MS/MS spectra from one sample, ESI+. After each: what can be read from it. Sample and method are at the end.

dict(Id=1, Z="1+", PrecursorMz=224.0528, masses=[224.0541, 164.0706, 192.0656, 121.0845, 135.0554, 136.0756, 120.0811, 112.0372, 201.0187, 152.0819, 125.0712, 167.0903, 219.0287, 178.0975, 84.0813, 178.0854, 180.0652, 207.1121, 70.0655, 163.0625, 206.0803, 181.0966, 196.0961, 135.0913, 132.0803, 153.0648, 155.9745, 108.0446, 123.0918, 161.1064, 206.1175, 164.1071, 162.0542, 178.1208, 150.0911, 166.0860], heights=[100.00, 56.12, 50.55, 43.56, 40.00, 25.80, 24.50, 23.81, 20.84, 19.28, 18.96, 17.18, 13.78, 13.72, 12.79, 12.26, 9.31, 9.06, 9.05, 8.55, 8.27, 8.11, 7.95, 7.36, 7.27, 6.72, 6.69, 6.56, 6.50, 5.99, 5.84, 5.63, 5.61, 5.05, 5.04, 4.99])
The ion is C8H11NNaO5+. This ion alone may not settle the call. tR 6.2 min.

dict(Id=2, Z="1+", PrecursorMz=350.1706, masses=[70.0658, 187.1079, 136.0758, 350.1719, 106.0867, 233.1285, 261.1234, 119.0492, 91.0546, 173.1287, 110.0717, 147.0444, 332.1616, 88.0761, 235.1194, 213.1220, 84.0450, 71.0497], heights=[100.00, 95.07, 39.99, 20.00, 15.31, 15.03, 11.55, 5.61, 5.51, 5.40, 5.04, 3.57, 3.25, 2.95, 2.90, 2.26, 2.24, 2.19], assignment=["C4H8N+", "C8H15N2O3+", "C8H10NO+", "C17H24N3O5+ precursor", "C4H12NO2+", "C13H17N2O2+", "C14H17N2O3+", "C8H7O+", "C7H7+", "C8H17N2O2+", "C5H8N3+", "", "", "", "", "", "", ""])
[M+H]+ of C17H23N3O5; a weak lead is Tyr-Pro-Ala, CC(NC(=O)C1CCCN1C(=O)C(N)Cc1ccc(O)cc1)C(=O)O or something close to it. tR 6.2 min.
Ranked candidates for C17H23N3O5 [M+H]+: Tyr-Pro-Ala, CC(NC(=O)C1CCCN1C(=O)C(N)Cc1ccc(O)cc1)C(=O)O 64%; other 36%

dict(Id=3, Z="1+", PrecursorMz=378.1327, masses=[174.0585, 175.0620, 128.0531, 129.0567, 98.0606, 191.0851, 144.0658, 317.1357, 192.0883, 145.0690, 100.0399, 70.0658, 99.0640, 234.1341, 130.0864, 72.0815, 146.0637, 84.0451, 143.0821, 272.1134, 115.0868, 96.0815, 186.0950, 87.0268, 185.0927, 131.0723, 84.0814, 86.0970, 335.1461, 101.0433, 183.1124, 97.0763, 147.0663, 282.1440, 166.0498, 140.0692], heights=[100.00, 87.26, 74.90, 44.17, 41.97, 37.06, 35.74, 35.35, 31.62, 28.86, 24.24, 19.31, 15.94, 15.16, 12.84, 12.44, 12.35, 11.51, 10.30, 10.18, 10.11, 9.09, 9.06, 8.97, 8.84, 8.34, 7.80, 7.23, 7.21, 6.67, 6.18, 6.15, 6.11, 5.92, 5.84, 5.81], assignment=["C7H12NO2S+", "", "C6H10NS+", "C9H7N+•", "C5H8NO+", "C7H15N2O2S+", "C6H10NO3+", "C13H21N2O7+", "", "C7H13OS+", "C4H6NO2+", "C4H8N+", "", "C10H20NO5+", "C6H12NO2+", "C4H10N+", "C6H12NOS+", "C4H6NO+", "C6H11N2O2+", "C12H18NO6+", "C5H11N2O+", "C6H10N+", "C9H16NOS+", "C4H7S+", "C8H13N2O3+", "", "C5H10N+", "C5H12N+", "", "", "C9H15N2O2+", "C5H9N2+", "", "", "C8H8NO3+", ""])
Best ion formula, uncertain: C14H24N3O7S+. tR 6.3 min.

dict(Id=4, Z="1+", PrecursorMz=344.1819, masses=[70.0658, 231.0976, 86.0970, 344.1841, 211.1443, 247.1111, 183.1493, 213.1232, 116.0709, 104.0533, 98.0605, 213.0880], heights=[100.00, 74.95, 17.37, 13.59, 6.90, 5.39, 5.36, 5.30, 4.82, 4.70, 3.07, 2.46], assignment=["C4H8N+", "C9H15N2O5+", "C5H12N+", "C15H26N3O6+ precursor", "C11H19N2O2+", "", "C10H19N2O+", "C10H17N2O3+", "C5H10NO2+", "", "", ""])
[M+H]+ of C15H25N3O6; a weak lead is Ile-Pro-Asp, CCC(C)C(N)C(=O)N1CCCC1C(=O)NC(CC(=O)O)C(=O)O or something close to it. tR 6.3 min.
Ranked candidates for C15H25N3O6 [M+H]+: Leu-Pro-Asp, CC(C)CC(N)C(=O)N1CCCC1C(=O)NC(CC(=O)O)C(=O)O 28%; Ile-Pro-Asp, CCC(C)C(N)C(=O)N1CCCC1C(=O)NC(CC(=O)O)C(=O)O 9%; other 63%

dict(Id=5, Z="1+", PrecursorMz=511.2013, masses=[267.0952, 239.1003, 180.0632, 163.0842, 138.0527, 74.0607], heights=[100.00, 35.82, 28.76, 2.96, 2.62, 2.22], assignment=["C10H16N2NaO5+", "C9H16N2NaO4+", "C7H11NNaO3+", "", "", ""])
Best ion formula, uncertain: C20H32N4NaO10+. tR 6.3 min.

dict(Id=6, Z="1+", PrecursorMz=199.1078, masses=[70.0658, 72.0815, 184.0972, 86.0970, 155.0812, 112.0761, 101.0714, 173.1283, 84.0450, 128.1072, 170.0599, 144.0810, 84.0815, 155.9748, 145.1011, 153.1024, 177.9564, 155.1166, 114.0552, 183.0768, 116.0711, 86.0607, 156.1020, 74.0607, 183.1134, 159.1165, 130.0501, 114.0916, 175.0282, 98.0604, 102.0555, 110.0967, 87.0558, 141.0296, 100.0399, 115.0869], heights=[100.00, 83.15, 80.18, 71.24, 53.12, 45.36, 42.43, 40.41, 29.59, 23.12, 23.01, 18.88, 14.09, 13.87, 13.34, 12.94, 11.67, 11.61, 10.31, 9.84, 9.83, 9.67, 9.57, 9.05, 9.01, 8.01, 7.06, 6.76, 6.64, 6.50, 6.50, 5.96, 5.94, 5.91, 5.85, 5.77], assignment=["C4H8N+", "C4H10N+", "", "C5H12N+", "C7H11N2O2+", "C6H10NO+", "C4H9N2O+", "", "C4H6NO+", "C7H14NO+", "", "", "C5H10N+", "", "", "C8H13N2O+", "", "", "C5H8NO2+", "C8H11N2O3+", "C5H10NO2+", "C4H8NO+", "C8H14NO2+", "C3H8NO+", "", "", "C5H8NO3+", "C6H12NO+", "", "C5H8NO+", "C4H8NO2+", "C7H12N+", "C3H7N2O+", "C5H5N2O3+", "C4H6NO2+", "C5H11N2O+"])
Ion C9H15N2O3+, likely [M+H]+ of C9H14N2O3; structure open. tR 6.4 min.

dict(Id=7, Z="1+", PrecursorMz=307.0954, masses=[126.0551, 190.0532, 166.0533, 120.0117, 307.0953, 130.0501, 129.1024, 84.0451, 84.0814, 142.0863, 72.0815, 130.1060, 124.0760, 96.0449, 131.0165, 172.0423, 150.0581, 70.0659, 100.0762, 162.0222, 265.0855, 176.0378, 80.0502, 118.0323, 76.0221, 82.0659, 144.0653, 74.0066, 126.0375, 168.0654, 265.9792, 98.0604, 144.0480, 191.0488, 122.0275, 132.0116], heights=[100.00, 94.78, 93.60, 67.87, 61.28, 57.13, 50.68, 50.10, 40.43, 37.35, 37.28, 35.69, 33.84, 33.64, 32.98, 30.52, 27.25, 26.98, 25.71, 23.74, 23.65, 23.49, 23.05, 22.19, 22.09, 21.67, 21.61, 21.00, 19.57, 19.31, 18.29, 18.15, 18.01, 17.99, 17.50, 16.69], assignment=["C6H8NO2+", "C7H12NO3S+", "C5H12NO3S+", "C3H6NO2S+", "C11H19N2O6S+ precursor", "C5H8NO3+", "C6H13N2O+", "C4H6NO+", "C5H10N+", "C7H12NO2+", "C4H10N+", "", "C7H10NO+", "C5H6NO+", "C5H7O2S+", "C7H10NO2S+", "C5H12NO2S+", "C4H8N+", "C5H10NO+", "C5H8NO3S+", "C9H17N2O5S+", "C6H10NO3S+", "C5H6N+", "C4H8NOS+", "C2H6NS+", "C5H8N+", "C6H10NO3+", "C2H4NS+", "C6H8NS+", "C8H10NO3+", "", "C5H8NO+", "C6H10NOS+", "C6H11N2O3S+", "C3H8NO2S+", "C4H6NO2S+"])
Ion C11H19N2O6S+, likely [M+H]+ of C11H18N2O6S; structure open. Class: Carboxylic acids and derivatives. tR 6.4 min.

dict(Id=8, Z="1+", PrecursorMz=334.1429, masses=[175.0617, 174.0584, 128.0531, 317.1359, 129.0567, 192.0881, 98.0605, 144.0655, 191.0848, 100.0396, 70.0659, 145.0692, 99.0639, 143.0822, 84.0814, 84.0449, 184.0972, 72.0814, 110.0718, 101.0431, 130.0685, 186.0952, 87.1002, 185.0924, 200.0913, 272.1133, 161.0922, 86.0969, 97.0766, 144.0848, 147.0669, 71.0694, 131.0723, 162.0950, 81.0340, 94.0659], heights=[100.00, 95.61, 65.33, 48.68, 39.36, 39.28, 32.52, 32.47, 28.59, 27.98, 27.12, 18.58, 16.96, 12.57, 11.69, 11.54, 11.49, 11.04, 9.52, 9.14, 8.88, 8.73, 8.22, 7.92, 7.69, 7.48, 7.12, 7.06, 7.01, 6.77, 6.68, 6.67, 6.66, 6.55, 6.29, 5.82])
Fragments with one fitting formula: 161.0922 C6H13N2O3+, 147.0669 C7H7N4+, 144.0655 C6H10NO3+, 143.0822 C6H11N2O2+, 110.0718 C5H8N3+, 100.0396 C4H6NO2+, 98.0605 C5H8NO+, 97.0766 C5H9N2+, 86.0969 C5H12N+, 84.0814 C5H10N+, 84.0449 C4H6NO+, 81.0340 C5H5O+, 72.0814 C4H10N+. tR 6.4 min.

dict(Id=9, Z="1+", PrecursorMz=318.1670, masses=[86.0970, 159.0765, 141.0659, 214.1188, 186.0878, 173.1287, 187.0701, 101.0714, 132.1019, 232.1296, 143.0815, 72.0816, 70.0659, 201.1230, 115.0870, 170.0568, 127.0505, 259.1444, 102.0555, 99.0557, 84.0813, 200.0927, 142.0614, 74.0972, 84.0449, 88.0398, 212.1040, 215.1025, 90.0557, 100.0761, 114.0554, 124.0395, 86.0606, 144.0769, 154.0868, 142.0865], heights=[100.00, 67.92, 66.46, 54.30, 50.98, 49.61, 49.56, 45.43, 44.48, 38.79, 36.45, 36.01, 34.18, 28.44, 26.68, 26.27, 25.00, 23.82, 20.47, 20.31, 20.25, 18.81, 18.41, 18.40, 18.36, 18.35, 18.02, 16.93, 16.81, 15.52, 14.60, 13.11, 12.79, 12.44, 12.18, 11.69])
Precursor loses C8H13NO5 to 115.0870. Fragments with one fitting formula: 173.1287 C8H17N2O2+, 159.0765 C6H11N2O3+, 154.0868 C8H12NO2+, 144.0769 C5H10N3O2+, 143.0815 C6H11N2O2+, 142.0865 C7H12NO2+, 142.0614 C5H8N3O2+, 141.0659 C6H9N2O2+, 132.1019 C6H14NO2+, 127.0505 C5H7N2O2+, 124.0395 C6H6NO2+, 115.0870 C5H11N2O+, 114.0554 C5H8NO2+, 102.0555 C4H8NO2+, 101.0714 C4H9N2O+, 100.0761 C5H10NO+, 99.0557 C4H7N2O+, 88.0398 C3H6NO2+, 86.0970 C5H12N+, 86.0606 C4H8NO+, 84.0813 C5H10N+, 84.0449 C4H6NO+. tR 6.4 min.

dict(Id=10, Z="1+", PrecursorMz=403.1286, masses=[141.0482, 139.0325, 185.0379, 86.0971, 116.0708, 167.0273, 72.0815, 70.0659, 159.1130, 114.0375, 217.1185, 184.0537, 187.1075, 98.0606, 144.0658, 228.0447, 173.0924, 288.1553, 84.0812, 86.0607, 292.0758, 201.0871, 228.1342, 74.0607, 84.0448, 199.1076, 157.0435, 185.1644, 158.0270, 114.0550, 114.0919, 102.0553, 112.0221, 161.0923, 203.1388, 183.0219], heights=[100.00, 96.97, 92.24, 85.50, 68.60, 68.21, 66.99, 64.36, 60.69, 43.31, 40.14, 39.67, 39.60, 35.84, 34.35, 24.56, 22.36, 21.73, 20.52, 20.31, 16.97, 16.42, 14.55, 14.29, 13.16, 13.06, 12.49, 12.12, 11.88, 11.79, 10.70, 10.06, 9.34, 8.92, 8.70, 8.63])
Fragments with one fitting formula: 173.0924 C7H13N2O3+, 161.0923 C6H13N2O3+, 159.1130 C7H15N2O2+, 144.0658 C6H10NO3+, 116.0708 C5H10NO2+, 114.0919 C6H12NO+, 114.0550 C5H8NO2+, 102.0553 C4H8NO2+, 98.0606 C5H8NO+, 86.0971 C5H12N+, 84.0812 C5H10N+, 84.0448 C4H6NO+. tR 6.4 min.

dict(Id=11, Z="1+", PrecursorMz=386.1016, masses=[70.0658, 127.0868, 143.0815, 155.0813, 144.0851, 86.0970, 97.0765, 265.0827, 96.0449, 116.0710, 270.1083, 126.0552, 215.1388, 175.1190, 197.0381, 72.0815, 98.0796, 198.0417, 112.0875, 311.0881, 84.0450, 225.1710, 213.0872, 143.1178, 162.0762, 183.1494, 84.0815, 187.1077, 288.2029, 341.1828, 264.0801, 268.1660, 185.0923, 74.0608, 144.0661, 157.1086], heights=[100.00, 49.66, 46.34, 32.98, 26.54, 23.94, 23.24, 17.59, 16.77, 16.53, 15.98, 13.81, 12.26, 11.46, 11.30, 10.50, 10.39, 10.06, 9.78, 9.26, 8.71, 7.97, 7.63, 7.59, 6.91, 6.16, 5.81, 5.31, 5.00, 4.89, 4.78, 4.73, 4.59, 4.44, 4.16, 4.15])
Fragments with one fitting formula: 162.0762 C6H12NO4+, 155.0813 C7H11N2O2+, 143.1178 C7H15N2O+, 143.0815 C6H11N2O2+, 127.0868 C6H11N2O+, 126.0552 C6H8NO2+, 116.0710 C5H10NO2+, 112.0875 C5H10N3+, 97.0765 C5H9N2+, 96.0449 C5H6NO+, 86.0970 C5H12N+, 84.0450 C4H6NO+. tR 6.6 min.

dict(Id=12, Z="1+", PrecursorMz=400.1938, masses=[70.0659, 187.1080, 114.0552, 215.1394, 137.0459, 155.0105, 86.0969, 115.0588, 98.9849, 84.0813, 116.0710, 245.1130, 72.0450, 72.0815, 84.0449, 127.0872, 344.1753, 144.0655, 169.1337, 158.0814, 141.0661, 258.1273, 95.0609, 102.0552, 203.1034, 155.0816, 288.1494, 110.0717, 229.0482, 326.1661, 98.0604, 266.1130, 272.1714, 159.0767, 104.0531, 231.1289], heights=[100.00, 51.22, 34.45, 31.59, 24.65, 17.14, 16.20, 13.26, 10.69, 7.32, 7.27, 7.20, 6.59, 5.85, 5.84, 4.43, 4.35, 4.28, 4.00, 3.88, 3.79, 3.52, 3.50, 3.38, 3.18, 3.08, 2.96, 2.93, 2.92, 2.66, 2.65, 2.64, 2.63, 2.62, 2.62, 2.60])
Fragments with one fitting formula: 137.0459 C5H5N4O+, 116.0710 C5H10NO2+, 114.0552 C5H8NO2+, 86.0969 C5H12N+, 84.0813 C5H10N+, 84.0449 C4H6NO+. tR 6.6 min.

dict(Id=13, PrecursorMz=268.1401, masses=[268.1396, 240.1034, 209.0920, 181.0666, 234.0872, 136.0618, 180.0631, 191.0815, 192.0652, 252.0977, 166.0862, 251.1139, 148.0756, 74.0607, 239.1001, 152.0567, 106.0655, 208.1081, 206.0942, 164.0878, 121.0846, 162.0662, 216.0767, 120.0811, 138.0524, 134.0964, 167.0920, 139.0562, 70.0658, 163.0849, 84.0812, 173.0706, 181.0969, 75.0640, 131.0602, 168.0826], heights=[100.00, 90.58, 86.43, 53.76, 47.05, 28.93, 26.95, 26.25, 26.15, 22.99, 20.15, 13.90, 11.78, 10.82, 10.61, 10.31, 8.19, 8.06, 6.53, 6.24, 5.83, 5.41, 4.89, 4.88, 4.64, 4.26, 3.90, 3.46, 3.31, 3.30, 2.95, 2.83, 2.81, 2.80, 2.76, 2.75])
Precursor loses NH3 to 251.1139. Fragments with one fitting formula: 136.0618 C5H6N5+. tR 6.6 min.

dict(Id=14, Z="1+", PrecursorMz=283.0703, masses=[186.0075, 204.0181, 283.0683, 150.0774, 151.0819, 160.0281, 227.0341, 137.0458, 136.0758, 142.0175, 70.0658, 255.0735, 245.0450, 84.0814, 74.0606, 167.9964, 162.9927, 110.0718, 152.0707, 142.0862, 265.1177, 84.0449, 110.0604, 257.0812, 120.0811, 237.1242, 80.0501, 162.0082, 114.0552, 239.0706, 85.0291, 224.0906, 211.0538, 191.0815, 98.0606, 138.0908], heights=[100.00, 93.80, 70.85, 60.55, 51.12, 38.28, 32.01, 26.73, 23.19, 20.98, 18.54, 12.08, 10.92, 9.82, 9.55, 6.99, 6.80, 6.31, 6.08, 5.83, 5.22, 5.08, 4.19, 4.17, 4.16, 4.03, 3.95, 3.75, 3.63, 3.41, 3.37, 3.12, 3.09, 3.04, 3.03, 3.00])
Fragments with one fitting formula: 152.0707 C8H10NO2+, 150.0774 C6H8N5+, 142.0862 C7H12NO2+, 137.0458 C5H5N4O+, 136.0758 C8H10NO+, 110.0718 C5H8N3+, 84.0814 C5H10N+, 84.0449 C4H6NO+, 74.0606 C3H8NO+. tR 6.6 min.

dict(Id=15, Z="1+", PrecursorMz=180.1018, masses=[136.0758, 123.0442, 154.0869, 119.0494, 154.0499, 140.1076, 165.0545, 164.0706, 138.0552, 164.0347, 91.0548, 140.0707, 120.0449, 123.0807, 147.0443, 122.0601, 110.0966, 95.0495, 167.0576, 110.0602, 90.9481, 140.0336, 80.0499, 70.0658, 164.1070, 111.0440, 154.0978, 136.0390, 98.0604, 136.1118, 108.0447, 84.0448, 84.0815, 118.0653, 123.1170, 146.0599], heights=[100.00, 31.76, 29.96, 25.54, 25.39, 24.72, 24.18, 21.01, 19.43, 18.98, 17.71, 15.71, 15.49, 15.42, 13.45, 13.15, 12.98, 12.28, 12.15, 11.81, 11.20, 10.10, 9.99, 9.80, 9.77, 8.33, 8.33, 8.09, 7.89, 7.84, 7.62, 7.50, 7.42, 7.29, 6.86, 6.85], assignment=["C8H10NO+", "C7H7O2+", "C8H12NO2+", "C8H7O+", "", "", "", "C9H10NO2+", "C7H8NO2+", "", "C7H7+", "C7H10NO2+", "C7H6NO+", "C8H11O+", "", "C7H8NO+", "C7H12N+", "C6H7O+", "", "C6H8NO+", "", "", "C5H6N+", "C4H8N+", "", "C6H7O2+", "", "C7H6NO2+", "C5H8NO+", "C9H14N+", "C6H6NO+", "C4H6NO+", "C5H10N+", "C8H8N+", "", "C9H8NO+"])
The ion is C10H14NO2+. A better scan would help confirm this. tR 6.6 min.

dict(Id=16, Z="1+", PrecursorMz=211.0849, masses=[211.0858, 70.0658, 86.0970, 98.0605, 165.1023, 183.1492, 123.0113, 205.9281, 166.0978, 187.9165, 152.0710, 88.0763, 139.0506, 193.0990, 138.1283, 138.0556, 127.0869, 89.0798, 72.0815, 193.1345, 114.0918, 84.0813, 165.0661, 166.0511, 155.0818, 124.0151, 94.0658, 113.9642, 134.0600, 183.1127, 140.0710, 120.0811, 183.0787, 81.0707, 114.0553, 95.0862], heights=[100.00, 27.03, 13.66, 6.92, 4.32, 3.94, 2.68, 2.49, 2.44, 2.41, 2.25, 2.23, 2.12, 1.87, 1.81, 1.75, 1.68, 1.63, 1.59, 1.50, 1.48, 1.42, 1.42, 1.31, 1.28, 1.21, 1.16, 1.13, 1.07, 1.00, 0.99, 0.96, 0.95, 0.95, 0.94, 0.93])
Precursor loses C2H8NO4P to 70.0658. Fragments with one fitting formula: 152.0710 C8H10NO2+, 139.0506 C6H7N2O2+, 138.0556 C7H8NO2+, 127.0869 C6H11N2O+, 114.0918 C6H12NO+, 98.0605 C5H8NO+, 88.0763 C4H10NO+, 86.0970 C5H12N+, 84.0813 C5H10N+. tR 6.6 min.

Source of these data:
Species: Streptomyces clavuligerus
Mass spectrometer: Q Exactive
Sample metadata: extract: methanol; genotype: nocE overexpression
Project: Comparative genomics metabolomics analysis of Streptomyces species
